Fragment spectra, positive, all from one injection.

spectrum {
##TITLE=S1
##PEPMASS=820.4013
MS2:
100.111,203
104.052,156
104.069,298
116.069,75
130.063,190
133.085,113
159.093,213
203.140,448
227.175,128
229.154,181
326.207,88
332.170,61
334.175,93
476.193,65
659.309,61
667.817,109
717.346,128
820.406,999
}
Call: Fragments with one fitting formula: 133.085 C6H13O3+, 116.069 C5H10NO2+, 100.111 C6H14N+. RT = 7.7 min

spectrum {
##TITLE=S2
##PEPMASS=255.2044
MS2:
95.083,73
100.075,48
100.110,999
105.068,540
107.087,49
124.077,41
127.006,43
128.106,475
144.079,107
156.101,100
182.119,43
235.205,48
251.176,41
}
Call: Fragments with one fitting formula: 156.101 C8H14NO2+, 128.106 C7H14NO+. RT = 7.9 min

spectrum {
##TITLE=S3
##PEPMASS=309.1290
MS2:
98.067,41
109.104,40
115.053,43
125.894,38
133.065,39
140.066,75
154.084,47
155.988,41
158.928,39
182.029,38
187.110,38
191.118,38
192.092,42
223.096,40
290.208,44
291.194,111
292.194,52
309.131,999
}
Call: Fragments with one fitting formula: 115.053 C9H7+. RT = 8.0 min

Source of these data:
Source: Xenorhabdus
MS platform: impact
Preparation in this study: Bacterial culture extracts analysed by UPLC-HRMS on a Bruker impact QTOF instrument.
Project: Xenorhabdus Photorhabdus GoetheUni
Repository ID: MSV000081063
